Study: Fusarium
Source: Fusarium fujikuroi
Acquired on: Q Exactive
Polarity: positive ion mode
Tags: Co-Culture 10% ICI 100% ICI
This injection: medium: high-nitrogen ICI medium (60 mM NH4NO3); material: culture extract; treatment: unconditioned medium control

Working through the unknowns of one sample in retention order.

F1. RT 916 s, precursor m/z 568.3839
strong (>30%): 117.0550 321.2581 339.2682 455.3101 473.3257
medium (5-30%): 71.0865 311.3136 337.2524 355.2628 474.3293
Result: Ion formula probably C29H55NNaO8+. This ion alone may not settle the call.

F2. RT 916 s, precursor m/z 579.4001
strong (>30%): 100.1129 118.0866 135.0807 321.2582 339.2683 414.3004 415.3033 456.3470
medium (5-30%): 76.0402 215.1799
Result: Ion formula probably C32H55N2O7+. (p = 0.72).
Peak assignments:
  76.0402: C2H6NO2+
  100.1129: C6H14N+
  118.0866: C5H12NO2+
  135.0807: C9H11O+
  215.1799: C16H23+
  339.2683: C24H35O+
  414.3004: C26H40NO3+
  456.3470: C29H46NO3+

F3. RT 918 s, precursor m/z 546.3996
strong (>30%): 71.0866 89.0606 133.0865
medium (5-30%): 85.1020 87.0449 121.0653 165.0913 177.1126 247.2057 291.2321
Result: Tentatively CCCCCCCCCc1ccc(OCCOCCOCCOCCOCCOCCOCCO)cc1 or a related isomer (C29H52O8, [M+NH4]+). (p = 0.52).
Peak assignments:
  71.0866: C5H11+
  85.1020: C6H13+
  87.0449: C4H7O2+
  121.0653: C8H9O+
  165.0913: C10H13O2+
  247.2057: C17H27O+
  291.2321: C19H31O2+
Candidates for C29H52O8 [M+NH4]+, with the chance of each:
  CCCCCCCCCc1ccc(OCCOCCOCCOCCOCCOCCOCCO)cc1, p=22%
  CCCCCCC(C)(C)c1ccc(OCCOCCOCCOCCOCCOCCOCCO)cc1, p=18%
  not listed, p=60%

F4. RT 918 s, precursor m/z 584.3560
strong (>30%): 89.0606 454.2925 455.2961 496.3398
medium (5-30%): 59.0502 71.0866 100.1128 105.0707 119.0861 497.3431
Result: Ion formula probably C32H51NNaO7+. This ion alone may not settle the call. (p = 0.77).
Peak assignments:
  59.0502: C3H7O+
  71.0866: C5H11+
  100.1128: C6H14N+
  105.0707: C8H9+
  119.0861: C9H11+
  454.2925: C26H41NNaO4+
  496.3398: C29H47NNaO4+ loss of C3H4O3

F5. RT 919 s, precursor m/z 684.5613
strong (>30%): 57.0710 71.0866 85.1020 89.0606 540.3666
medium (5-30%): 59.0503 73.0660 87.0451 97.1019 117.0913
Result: Tentatively CCCCCCCCCCCCCCCOCC(C)OCC(C)OCC(C)OCCOCCOCCOCCOCCOCCO or a related isomer (C36H74O10, [M+NH4]+). Likely class: Organooxygen compounds. (p = 0.51).
Peak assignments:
  57.0710: C4H9+
  59.0503: C3H7O+
  71.0866: C5H11+
  73.0660: C4H9O+
  85.1020: C6H13+
  87.0451: C4H7O2+
  97.1019: C7H13+
  117.0913: C6H13O2+

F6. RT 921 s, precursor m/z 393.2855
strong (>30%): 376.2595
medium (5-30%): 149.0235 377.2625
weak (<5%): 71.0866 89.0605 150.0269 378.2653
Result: Ion formula probably C21H37N4O3+. (p = 0.64).
Peak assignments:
  71.0866: C5H11+
  149.0235: C8H5O3+
  376.2595: C21H34N3O3+ loss of NH3
Candidates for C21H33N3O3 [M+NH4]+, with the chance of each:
  CC(C)(C)C(=O)Nc1cc(NC(=O)C(C)(C)C)cc(NC(=O)C(C)(C)C)c1, p=25%
  not listed, p=75%

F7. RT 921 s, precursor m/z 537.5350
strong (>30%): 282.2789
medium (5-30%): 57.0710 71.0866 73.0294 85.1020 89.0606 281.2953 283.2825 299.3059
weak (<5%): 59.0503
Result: Tentatively N-[2-(hexadecanoylamino)ethyl]hexadecanamide, CCCCCCCCCCCCCCCC(=O)NCCNC(=O)CCCCCCCCCCCCCCC or a related isomer (C34H68N2O2, [M+H]+). (p = 0.63).
Peak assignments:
  59.0503: C3H7O+
  71.0866: C5H11+
  73.0294: C3H5O2+
  85.1020: C6H13+
  281.2953: C18H37N2+
  282.2789: C18H36NO+
  299.3059: C18H39N2O+
Candidates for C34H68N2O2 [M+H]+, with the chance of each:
  N-[2-(hexadecanoylamino)ethyl]hexadecanamide, CCCCCCCCCCCCCCCC(=O)NCCNC(=O)CCCCCCCCCCCCCCC, p=63%
  not listed, p=37%

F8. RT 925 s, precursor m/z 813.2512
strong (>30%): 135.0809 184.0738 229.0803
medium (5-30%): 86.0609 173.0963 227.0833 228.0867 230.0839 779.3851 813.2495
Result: By mass alone: 135.0809 C9H11O+, 86.0609 C4H8NO+.

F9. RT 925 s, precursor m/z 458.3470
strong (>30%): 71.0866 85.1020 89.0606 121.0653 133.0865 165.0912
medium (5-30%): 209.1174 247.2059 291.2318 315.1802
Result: Tentatively CCCCCCCCCc1ccc(OCCOCCOCCOCCOCCO)cc1 or a related isomer (C25H44O6, [M+NH4]+). (p = 0.51).
Peak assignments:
  71.0866: C5H11+
  85.1020: C6H13+
  121.0653: C8H9O+
  165.0912: C10H13O2+
  209.1174: C12H17O3+
  247.2059: C17H27O+
  315.1802: C16H27O6+
Candidates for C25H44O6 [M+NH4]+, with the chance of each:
  CCCCCCCCCc1ccc(OCCOCCOCCOCCOCCO)cc1, p=17%
  CCCCCCC(C)(C)c1ccc(OCCOCCOCCOCCOCCO)cc1, p=13%
  not listed, p=70%

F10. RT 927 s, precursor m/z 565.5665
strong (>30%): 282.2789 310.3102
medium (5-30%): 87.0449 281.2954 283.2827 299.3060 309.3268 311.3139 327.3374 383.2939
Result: Likely N-[2-(hexadecanoylamino)ethyl]octadecanamide, CCCCCCCCCCCCCCCCCC(=O)NCCNC(=O)CCCCCCCCCCCCCCC or a close isomer (C36H72N2O2, [M+H]+). (p = 0.71).
Peak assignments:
  87.0449: C4H7O2+
  281.2954: C18H37N2+
  282.2789: C18H36NO+
  299.3060: C18H39N2O+
  309.3268: C20H41N2+
  310.3102: C20H40NO+
  327.3374: C20H43N2O+
Candidates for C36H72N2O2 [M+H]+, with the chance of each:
  N-[2-(hexadecanoylamino)ethyl]octadecanamide, CCCCCCCCCCCCCCCCCC(=O)NCCNC(=O)CCCCCCCCCCCCCCC, p=71%
  not listed, p=29%

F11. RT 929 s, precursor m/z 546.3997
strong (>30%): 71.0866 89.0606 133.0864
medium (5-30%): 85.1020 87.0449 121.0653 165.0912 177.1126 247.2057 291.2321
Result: Tentatively CCCCCCCCCc1ccc(OCCOCCOCCOCCOCCOCCOCCO)cc1 or a related isomer (C29H52O8, [M+NH4]+). (p = 0.52).
Peak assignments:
  71.0866: C5H11+
  85.1020: C6H13+
  87.0449: C4H7O2+
  121.0653: C8H9O+
  165.0912: C10H13O2+
  247.2057: C17H27O+
  291.2321: C19H31O2+
Candidates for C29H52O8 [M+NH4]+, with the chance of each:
  CCCCCCCCCc1ccc(OCCOCCOCCOCCOCCOCCOCCO)cc1, p=22%
  CCCCCCC(C)(C)c1ccc(OCCOCCOCCOCCOCCOCCOCCO)cc1, p=18%
  not listed, p=60%

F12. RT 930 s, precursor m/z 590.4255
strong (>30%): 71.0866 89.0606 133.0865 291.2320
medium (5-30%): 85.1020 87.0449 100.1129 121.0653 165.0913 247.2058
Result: Tentatively CCCCCCCCCc1ccc(OCCOCCOCCOCCOCCOCCOCCOCCO)cc1 or a related isomer (C31H56O9, [M+NH4]+). Likely class: Phenol ethers. (p = 0.53).
Peak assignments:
  71.0866: C5H11+
  85.1020: C6H13+
  87.0449: C4H7O2+
  121.0653: C8H9O+
  165.0913: C10H13O2+
  247.2058: C17H27O+
  291.2320: C19H31O2+
Candidates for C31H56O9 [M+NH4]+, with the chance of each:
  CCCCCCCCCc1ccc(OCCOCCOCCOCCOCCOCCOCCOCCO)cc1, p=42%
  CCCCCCC(C)(C)c1ccc(OCCOCCOCCOCCOCCOCCOCCOCCO)cc1, p=7%
  CCC(C)CCC(CC)c1ccc(OCCOCCOCCOCCOCCOCCOCCOCCO)cc1, p=3%
  not listed, p=48%

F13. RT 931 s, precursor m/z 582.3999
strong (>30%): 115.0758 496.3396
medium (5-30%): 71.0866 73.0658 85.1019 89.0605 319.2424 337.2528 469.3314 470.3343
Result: Ion C32H56NO8+, likely [M+NH4]+ of C32H52O8; structure open. This ion alone may not settle the call. (p = 0.77).
Peak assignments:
  71.0866: C5H11+
  73.0658: C4H9O+
  85.1019: C6H13+
  115.0758: C6H11O2+
  319.2424: C24H31+
  469.3314: C30H45O4+
  496.3396: C28H48O7+•

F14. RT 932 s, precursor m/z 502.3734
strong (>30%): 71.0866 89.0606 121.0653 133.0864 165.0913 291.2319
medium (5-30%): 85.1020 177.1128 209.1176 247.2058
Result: Tentatively CCCCCCCCCc1ccc(OCCOCCOCCOCCOCCOCCO)cc1 or a related isomer (C27H48O7, [M+NH4]+). Likely class: Benzene and substituted derivatives. (p = 0.51).
Peak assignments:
  71.0866: C5H11+
  85.1020: C6H13+
  121.0653: C8H9O+
  165.0913: C10H13O2+
  209.1176: C12H17O3+
  247.2058: C17H27O+
Candidates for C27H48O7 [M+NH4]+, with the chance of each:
  CCCCCCC(C)(C)c1ccc(OCCOCCOCCOCCOCCOCCO)cc1, p=21%
  CCCCCCCCCc1ccc(OCCOCCOCCOCCOCCOCCO)cc1, p=14%
  not listed, p=65%

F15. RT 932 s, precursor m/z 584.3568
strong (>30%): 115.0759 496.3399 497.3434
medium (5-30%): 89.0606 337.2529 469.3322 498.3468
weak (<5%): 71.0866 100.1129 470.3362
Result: Ion formula probably C32H51NNaO7+. This ion alone may not settle the call. (p = 0.63).
Peak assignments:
  100.1129: C6H14N+
  115.0759: C6H11O2+
  337.2529: C24H33O+
  496.3399: C29H47NNaO4+ loss of C3H4O3

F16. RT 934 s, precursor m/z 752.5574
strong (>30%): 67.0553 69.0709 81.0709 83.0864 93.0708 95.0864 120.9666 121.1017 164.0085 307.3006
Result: Likely the lipid PE O-36:2 (C41H80NO7P, [M+Na]+). This ion alone may not settle the call. (p = 0.79).
Peak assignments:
  67.0553: C5H7+
  69.0709: C5H9+
  81.0709: C6H9+
  83.0864: C6H11+
  93.0708: C7H9+
  95.0864: C7H11+
  121.1017: C9H13+
  164.0085: C2H8NNaO4P+
  307.3006: C21H39O+

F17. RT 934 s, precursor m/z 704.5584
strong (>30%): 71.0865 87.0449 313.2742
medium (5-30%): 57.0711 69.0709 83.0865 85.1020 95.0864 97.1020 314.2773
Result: Likely the lipid PE O-34:1 (C39H78NO7P, [M+H]+). (p = 0.89).
Peak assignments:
  69.0709: C5H9+
  71.0865: C5H11+
  83.0865: C6H11+
  85.1020: C6H13+
  87.0449: C4H7O2+
  95.0864: C7H11+
  97.1020: C7H13+
  313.2742: C19H37O3+

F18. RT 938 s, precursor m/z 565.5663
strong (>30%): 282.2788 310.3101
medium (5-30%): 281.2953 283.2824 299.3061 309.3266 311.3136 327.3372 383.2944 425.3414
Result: Likely N-[2-(hexadecanoylamino)ethyl]octadecanamide, CCCCCCCCCCCCCCCCCC(=O)NCCNC(=O)CCCCCCCCCCCCCCC or a close isomer (C36H72N2O2, [M+H]+). (p = 0.70).
Peak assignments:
  281.2953: C18H37N2+
  282.2788: C18H36NO+
  299.3061: C18H39N2O+
  309.3266: C20H41N2+
  310.3101: C20H40NO+
  327.3372: C20H43N2O+
Candidates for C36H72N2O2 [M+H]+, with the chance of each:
  N-[2-(hexadecanoylamino)ethyl]octadecanamide, CCCCCCCCCCCCCCCCCC(=O)NCCNC(=O)CCCCCCCCCCCCCCC, p=70%
  not listed, p=30%

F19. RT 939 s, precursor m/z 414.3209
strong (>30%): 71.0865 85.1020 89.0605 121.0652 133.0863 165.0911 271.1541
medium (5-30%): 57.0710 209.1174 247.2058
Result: Tentatively nonoxynol 4, CCCCCCCCCc1ccc(OCCOCCOCCOCCO)cc1 or a related isomer (C23H40O5, [M+NH4]+). (p = 0.51).
Peak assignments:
  57.0710: C4H9+
  71.0865: C5H11+
  85.1020: C6H13+
  121.0652: C8H9O+
  165.0911: C10H13O2+
  209.1174: C12H17O3+
  271.1541: C14H23O5+
Candidates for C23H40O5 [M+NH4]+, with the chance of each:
  CCCCCCC(C)(C)c1ccc(OCCOCCOCCOCCO)cc1, p=30%
  nonoxynol 4, CCCCCCCCCc1ccc(OCCOCCOCCOCCO)cc1, p=15%
  not listed, p=55%

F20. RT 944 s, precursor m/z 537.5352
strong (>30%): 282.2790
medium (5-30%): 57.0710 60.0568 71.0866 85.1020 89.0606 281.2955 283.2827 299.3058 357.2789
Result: Tentatively N-[2-(hexadecanoylamino)ethyl]hexadecanamide, CCCCCCCCCCCCCCCC(=O)NCCNC(=O)CCCCCCCCCCCCCCC or a related isomer (C34H68N2O2, [M+H]+). Likely class: Fatty Acyls. (p = 0.62).
Peak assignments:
  57.0710: C4H9+
  71.0866: C5H11+
  85.1020: C6H13+
  281.2955: C18H37N2+
  282.2790: C18H36NO+
  299.3058: C18H39N2O+
Candidates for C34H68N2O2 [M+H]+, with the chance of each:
  N-[2-(hexadecanoylamino)ethyl]hexadecanamide, CCCCCCCCCCCCCCCC(=O)NCCNC(=O)CCCCCCCCCCCCCCC, p=62%
  not listed, p=38%

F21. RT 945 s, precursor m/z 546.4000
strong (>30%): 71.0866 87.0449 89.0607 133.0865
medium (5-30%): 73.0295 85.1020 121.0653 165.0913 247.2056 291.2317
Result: Tentatively CCCCCCCCCc1ccc(OCCOCCOCCOCCOCCOCCOCCO)cc1 or a related isomer (C29H52O8, [M+NH4]+). (p = 0.52).
Peak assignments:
  71.0866: C5H11+
  73.0295: C3H5O2+
  85.1020: C6H13+
  87.0449: C4H7O2+
  121.0653: C8H9O+
  165.0913: C10H13O2+
  247.2056: C17H27O+
  291.2317: C19H31O2+
Candidates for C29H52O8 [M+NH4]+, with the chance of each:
  CCCCCCCCCc1ccc(OCCOCCOCCOCCOCCOCCOCCO)cc1, p=21%
  CCCCCCC(C)(C)c1ccc(OCCOCCOCCOCCOCCOCCOCCO)cc1, p=18%
  not listed, p=61%

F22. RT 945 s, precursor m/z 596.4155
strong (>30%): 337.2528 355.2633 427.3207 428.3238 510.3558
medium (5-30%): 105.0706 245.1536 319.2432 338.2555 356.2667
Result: Ion C33H58NO8+, likely [M+NH4]+ of C33H54O8; structure open.

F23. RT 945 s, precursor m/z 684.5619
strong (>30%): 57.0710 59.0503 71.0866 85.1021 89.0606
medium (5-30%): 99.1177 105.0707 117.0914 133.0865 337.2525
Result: Ion C36H78NO10+, likely [M+NH4]+ of C36H74O10; structure open. (p = 0.97).
Peak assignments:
  71.0866: C5H11+
  85.1021: C6H13+
  99.1177: C7H15+
  105.0707: C8H9+
  117.0914: C6H13O2+
  337.2525: C24H33O+
Candidates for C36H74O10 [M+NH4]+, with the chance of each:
  CCCCCCCCCCCCOCC(C)OCC(C)OCC(C)OCC(C)OCC(C)OCC(C)OCCOCCOCCO, p=23%
  CCCCCCCCCCCCCCCCCCOCCOCCOCCOCCOCCOCCOCCOCCOCCO, p=6%
  CCCCCCCCCCCCCCOCC(C)OCC(C)OCC(C)OCC(C)OCCOCCOCCOCCOCCO, p=4%
  not listed, p=67%

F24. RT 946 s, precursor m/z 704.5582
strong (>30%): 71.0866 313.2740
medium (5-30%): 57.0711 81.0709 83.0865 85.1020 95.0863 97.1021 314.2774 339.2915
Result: Likely the lipid PE O-34:1 (C39H78NO7P, [M+H]+). (p = 0.90).
Peak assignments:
  71.0866: C5H11+
  81.0709: C6H9+
  83.0865: C6H11+
  85.1020: C6H13+
  95.0863: C7H11+
  97.1021: C7H13+
  313.2740: C19H37O3+
  339.2915: C21H39O3+

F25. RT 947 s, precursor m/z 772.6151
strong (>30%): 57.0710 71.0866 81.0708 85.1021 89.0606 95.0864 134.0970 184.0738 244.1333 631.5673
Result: By mass alone: 134.0970 C9H12N+, 95.0864 C7H11+, 89.0606 C4H9O2+, 85.1021 C6H13+, 81.0708 C6H9+.

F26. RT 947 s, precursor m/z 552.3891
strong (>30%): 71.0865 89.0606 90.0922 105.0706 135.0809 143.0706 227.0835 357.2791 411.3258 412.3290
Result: Ion formula probably C31H54NO7+. (p = 0.82).
Peak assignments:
  71.0865: C5H11+
  105.0706: C8H9+
  135.0809: C9H11O+
  357.2791: C24H37O2+
  411.3258: C28H43O2+

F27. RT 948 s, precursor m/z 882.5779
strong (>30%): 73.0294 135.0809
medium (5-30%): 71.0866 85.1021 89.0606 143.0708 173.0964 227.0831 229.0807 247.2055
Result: By mass alone: 135.0809 C9H11O+, 89.0606 C4H9O2+, 85.1021 C6H13+.

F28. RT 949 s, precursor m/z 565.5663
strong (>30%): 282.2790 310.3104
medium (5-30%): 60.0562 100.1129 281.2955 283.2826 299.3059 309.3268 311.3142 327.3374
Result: Likely N-[2-(hexadecanoylamino)ethyl]octadecanamide, CCCCCCCCCCCCCCCCCC(=O)NCCNC(=O)CCCCCCCCCCCCCCC or a close isomer (C36H72N2O2, [M+H]+). (p = 0.72).
Peak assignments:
  100.1129: C6H14N+
  281.2955: C18H37N2+
  282.2790: C18H36NO+
  299.3059: C18H39N2O+
  309.3268: C20H41N2+
  310.3104: C20H40NO+
  327.3374: C20H43N2O+
Candidates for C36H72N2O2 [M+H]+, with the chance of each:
  N-[2-(hexadecanoylamino)ethyl]octadecanamide, CCCCCCCCCCCCCCCCCC(=O)NCCNC(=O)CCCCCCCCCCCCCCC, p=72%
  not listed, p=28%

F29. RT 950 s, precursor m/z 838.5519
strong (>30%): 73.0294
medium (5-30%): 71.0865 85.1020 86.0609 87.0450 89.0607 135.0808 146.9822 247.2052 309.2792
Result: Ion formula probably C42H80NO15+. (p = 0.78).
Peak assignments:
  71.0865: C5H11+
  73.0294: C3H5O2+
  85.1020: C6H13+
  87.0450: C4H7O2+
  89.0607: C4H9O2+
  135.0808: C9H11O+
  247.2052: C17H27O+
  309.2792: C20H37O2+

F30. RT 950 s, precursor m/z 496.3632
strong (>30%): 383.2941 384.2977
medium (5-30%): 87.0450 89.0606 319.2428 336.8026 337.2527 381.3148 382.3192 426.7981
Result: Tentatively CCOC(=O)CCC(C)C1CCC2C3C(O)CC4CC(OC(C)=O)CCC4(C)C3CC(O)C12C or a related isomer (C28H46O6, [M+NH4]+). (p = 0.50).
Peak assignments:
  87.0450: C4H7O2+
  381.3148: C27H41O+
  383.2941: C26H39O2+
Candidates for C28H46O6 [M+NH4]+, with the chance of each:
  CCOC(=O)CCC(C)C1CCC2C3C(O)CC4CC(OC(C)=O)CCC4(C)C3CC(O)C12C, p=10%
  CC(CCC(=O)OCC=CCO)C1CCC2C3C(O)CC4CC(O)CCC4(C)C3CC(O)C12C, p=7%
  not listed, p=83%

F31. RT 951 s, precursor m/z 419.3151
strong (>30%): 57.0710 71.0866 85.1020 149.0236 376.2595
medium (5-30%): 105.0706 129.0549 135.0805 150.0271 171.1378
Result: By mass alone: 129.0549 C6H9O3+, 105.0706 C8H9+, 85.1020 C6H13+.

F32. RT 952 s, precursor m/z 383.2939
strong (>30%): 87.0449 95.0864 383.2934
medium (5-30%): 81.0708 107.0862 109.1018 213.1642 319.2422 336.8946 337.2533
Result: Ion formula probably C26H39O2+. (p = 0.84).
Peak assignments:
  81.0708: C6H9+
  87.0449: C4H7O2+
  95.0864: C7H11+
  107.0862: C8H11+
  109.1018: C8H13+
  213.1642: C16H21+
  319.2422: C24H31+ loss of C2H8O2
  337.2533: C24H33O+ loss of C2H6O
  383.2934: C26H39O2+ (precursor)

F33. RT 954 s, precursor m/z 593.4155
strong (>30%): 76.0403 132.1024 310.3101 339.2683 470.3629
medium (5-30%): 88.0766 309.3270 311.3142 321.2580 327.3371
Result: Ion C33H57N2O7+, likely [M+NH4]+ of C33H53NO7; structure open. (p = 0.72).
Peak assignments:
  76.0403: C2H6NO2+
  88.0766: C4H10NO+
  132.1024: C6H14NO2+
  309.3270: C20H41N2+
  310.3101: C20H40NO+
  321.2580: C24H33+
  327.3371: C20H43N2O+
  339.2683: C24H35O+
  470.3629: C30H48NO3+

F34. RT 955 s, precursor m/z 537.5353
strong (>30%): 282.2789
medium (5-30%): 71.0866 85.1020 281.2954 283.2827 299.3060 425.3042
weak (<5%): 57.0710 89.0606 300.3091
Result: Tentatively N-[2-(hexadecanoylamino)ethyl]hexadecanamide, CCCCCCCCCCCCCCCC(=O)NCCNC(=O)CCCCCCCCCCCCCCC or a related isomer (C34H68N2O2, [M+H]+). (p = 0.63).
Peak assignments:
  71.0866: C5H11+
  85.1020: C6H13+
  281.2954: C18H37N2+
  282.2789: C18H36NO+
  299.3060: C18H39N2O+
Candidates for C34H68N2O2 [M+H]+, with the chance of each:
  N-[2-(hexadecanoylamino)ethyl]hexadecanamide, CCCCCCCCCCCCCCCC(=O)NCCNC(=O)CCCCCCCCCCCCCCC, p=63%
  not listed, p=37%
